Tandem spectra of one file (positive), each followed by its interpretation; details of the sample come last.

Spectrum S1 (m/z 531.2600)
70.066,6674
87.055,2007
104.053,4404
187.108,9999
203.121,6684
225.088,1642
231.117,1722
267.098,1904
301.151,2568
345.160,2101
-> By mass alone: 87.055 C3H7N2O+, 70.066 C4H8N+. Possible markers: 70.066 (proline immonium). Eluted at 1.2 min.

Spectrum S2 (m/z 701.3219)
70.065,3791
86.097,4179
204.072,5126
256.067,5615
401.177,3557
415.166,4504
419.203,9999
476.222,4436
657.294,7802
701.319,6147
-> By mass alone: 86.097 C5H12N+, 70.065 C4H8N+. Possible markers: 86.097 (leucine or isoleucine immonium), 70.065 (proline immonium). Eluted at 2.3 min.

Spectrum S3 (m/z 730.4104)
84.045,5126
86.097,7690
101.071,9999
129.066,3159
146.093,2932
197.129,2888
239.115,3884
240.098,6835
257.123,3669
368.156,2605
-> By mass alone: 146.093 C5H12N3O2+, 129.066 C5H9N2O2+, 101.071 C4H9N2O+, 86.097 C5H12N+, 84.045 C4H6NO+. Possible markers: 86.097 (leucine or isoleucine immonium), 84.045 (glutamate or glutamine fragment). Eluted at 2.2 min.

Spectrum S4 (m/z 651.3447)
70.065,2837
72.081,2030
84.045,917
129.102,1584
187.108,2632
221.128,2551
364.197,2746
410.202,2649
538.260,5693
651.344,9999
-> Ion formula probably C29H47N8O9+. This ion alone may not settle the call. Estimated probability 0.77. Eluted at 2.2 min.
Peak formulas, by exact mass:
70.065 C4H8N+
72.081 C4H10N+
84.045 C4H6NO+
129.102 C6H13N2O+
187.108 C8H15N2O3+
221.128 C12H17N2O2+
651.344 C29H47N8O9+ precursor

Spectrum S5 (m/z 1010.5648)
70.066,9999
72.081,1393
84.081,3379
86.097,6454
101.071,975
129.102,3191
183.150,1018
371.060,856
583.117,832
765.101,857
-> By mass alone: 129.102 C6H13N2O+, 101.071 C4H9N2O+, 86.097 C5H12N+, 84.081 C5H10N+, 72.081 C4H10N+, 70.066 C4H8N+. Possible markers: 86.097 (leucine or isoleucine immonium), 84.081 (lysine or pipecolate immonium), 70.066 (proline immonium). Eluted at 3.8 min.

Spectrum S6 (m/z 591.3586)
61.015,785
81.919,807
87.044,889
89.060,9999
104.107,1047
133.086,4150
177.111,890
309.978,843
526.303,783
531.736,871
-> By mass alone: 133.086 C6H13O3+, 104.107 C5H14NO+, 89.060 C4H9O2+, 87.044 C4H7O2+. Possible markers: 133.086 (polyethylene glycol unit), 89.060 (polyethylene glycol unit). Eluted at 7.2 min.

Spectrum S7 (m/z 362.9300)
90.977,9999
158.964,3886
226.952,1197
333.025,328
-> Reads as salt cluster ion (C2H9O10SNa6+). Estimated probability 0.97. Eluted at 8.8 min.

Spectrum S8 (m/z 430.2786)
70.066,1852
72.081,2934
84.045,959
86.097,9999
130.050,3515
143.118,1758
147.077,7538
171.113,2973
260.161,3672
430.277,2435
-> By mass alone: 171.113 C8H15N2O2+, 147.077 C5H11N2O3+, 143.118 C7H15N2O+, 130.050 C5H8NO3+, 86.097 C5H12N+, 84.045 C4H6NO+, 72.081 C4H10N+, 70.066 C4H8N+. Possible markers: 86.097 (leucine or isoleucine immonium), 70.066 (proline immonium). Ranked ion formulas (unconfirmed): C21H37N5NaO3+ (score 0.09, explains 100%). Eluted at 0.8 min.

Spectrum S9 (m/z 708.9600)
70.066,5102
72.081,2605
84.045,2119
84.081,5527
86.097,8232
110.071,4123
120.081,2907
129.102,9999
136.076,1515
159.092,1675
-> By mass alone: 159.092 C10H11N2+, 136.076 C8H10NO+, 129.102 C6H13N2O+, 120.081 C8H10N+, 110.071 C5H8N3+, 86.097 C5H12N+, 84.081 C5H10N+, 84.045 C4H6NO+, 72.081 C4H10N+, 70.066 C4H8N+. Possible markers: 159.092 (tryptophan immonium), 136.076 (tyrosine immonium), 120.081 (phenylalanine immonium). Eluted at 4.1 min.

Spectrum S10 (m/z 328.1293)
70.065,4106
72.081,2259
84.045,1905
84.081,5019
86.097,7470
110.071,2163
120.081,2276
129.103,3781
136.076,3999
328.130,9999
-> Ion formula probably C12H23N3NaO4S+. This scan alone may not settle the call. Estimated probability 0.59. Eluted at 0.9 min.
Peak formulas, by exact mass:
70.065 C4H8N+
72.081 C4H10N+
84.045 C4H6NO+
84.081 C5H10N+
86.097 C5H12N+
110.071 C5H8N3+
120.081 C8H10N+
129.103 C6H13N2O+
136.076 C8H10NO+
328.130 C12H23N3NaO4S+ precursor

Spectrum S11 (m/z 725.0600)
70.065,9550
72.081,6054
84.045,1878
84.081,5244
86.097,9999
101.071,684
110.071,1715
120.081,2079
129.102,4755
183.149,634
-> By mass alone: 129.102 C6H13N2O+, 120.081 C8H10N+, 110.071 C5H8N3+, 101.071 C4H9N2O+, 86.097 C5H12N+, 84.081 C5H10N+, 84.045 C4H6NO+, 72.081 C4H10N+, 70.065 C4H8N+. Possible markers: 120.081 (phenylalanine immonium), 110.071 (histidine immonium), 86.097 (leucine or isoleucine immonium). Eluted at 4.2 min.

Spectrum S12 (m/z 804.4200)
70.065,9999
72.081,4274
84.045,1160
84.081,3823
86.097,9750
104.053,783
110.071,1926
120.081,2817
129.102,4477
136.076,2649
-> By mass alone: 136.076 C8H10NO+, 129.102 C6H13N2O+, 120.081 C8H10N+, 110.071 C5H8N3+, 86.097 C5H12N+, 84.081 C5H10N+, 84.045 C4H6NO+, 72.081 C4H10N+, 70.065 C4H8N+. Possible markers: 136.076 (tyrosine immonium), 120.081 (phenylalanine immonium), 110.071 (histidine immonium). Eluted at 4.4 min.

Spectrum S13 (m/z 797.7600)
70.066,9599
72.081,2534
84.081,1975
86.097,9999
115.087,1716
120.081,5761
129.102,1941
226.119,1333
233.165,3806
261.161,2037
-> By mass alone: 129.102 C6H13N2O+, 120.081 C8H10N+, 115.087 C5H11N2O+, 86.097 C5H12N+, 84.081 C5H10N+, 72.081 C4H10N+, 70.066 C4H8N+. Possible markers: 120.081 (phenylalanine immonium), 86.097 (leucine or isoleucine immonium), 84.081 (lysine or pipecolate immonium). Eluted at 4.5 min.

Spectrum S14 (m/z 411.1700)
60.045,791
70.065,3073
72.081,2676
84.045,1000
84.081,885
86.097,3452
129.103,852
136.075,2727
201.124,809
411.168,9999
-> By mass alone: 129.103 C6H13N2O+, 86.097 C5H12N+, 84.081 C5H10N+, 84.045 C4H6NO+, 72.081 C4H10N+, 70.065 C4H8N+, 60.045 C2H6NO+. Possible markers: 86.097 (leucine or isoleucine immonium), 84.081 (lysine or pipecolate immonium), 84.045 (glutamate or glutamine fragment). Eluted at 1.1 min.

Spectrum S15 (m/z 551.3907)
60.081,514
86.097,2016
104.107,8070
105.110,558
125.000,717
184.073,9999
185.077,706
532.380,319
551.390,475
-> Probably LPC 20:1, C28H56NO7P, as [M+H]+. The selected precursor is its M+1 isotope peak. Estimated probability 0.85. Eluted at 6.9 min.

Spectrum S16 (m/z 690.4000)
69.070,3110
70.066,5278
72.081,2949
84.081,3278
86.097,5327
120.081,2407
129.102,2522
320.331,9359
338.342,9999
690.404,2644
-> By mass alone: 129.102 C6H13N2O+, 120.081 C8H10N+, 86.097 C5H12N+, 84.081 C5H10N+, 72.081 C4H10N+, 70.066 C4H8N+, 69.070 C5H9+. Possible markers: 120.081 (phenylalanine immonium), 86.097 (leucine or isoleucine immonium), 84.081 (lysine or pipecolate immonium). Ranked ion formulas (unconfirmed): C41H56NO8+ (score 0.46, explains 92%). Eluted at 4.9 min.

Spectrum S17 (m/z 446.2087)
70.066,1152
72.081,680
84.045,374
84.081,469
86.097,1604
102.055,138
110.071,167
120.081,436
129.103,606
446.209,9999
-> Ion C21H33N3NaO4S+, likely [M+Na]+ of C21H33N3O4S; structure open. This ion alone may not settle the call. Estimated probability 0.77. Eluted at 3.7 min.
Peak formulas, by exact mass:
70.066 C4H8N+
72.081 C4H10N+
84.045 C4H6NO+
84.081 C5H10N+
86.097 C5H12N+
102.055 C4H8NO2+
110.071 C5H8N3+
120.081 C8H10N+
129.103 C6H13N2O+
446.209 C21H33N3NaO4S+ precursor

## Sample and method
Source: Mus musculus
Instrument: Q Exactive
Preparation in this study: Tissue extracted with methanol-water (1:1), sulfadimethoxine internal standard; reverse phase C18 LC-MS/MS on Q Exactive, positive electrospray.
Run details: material: stomach; extract: methanol-water (1:1); method: reverse phase C18, positive ESI, Q Exactive
Study: ABX 3D Mouse Plates 1-16
Repository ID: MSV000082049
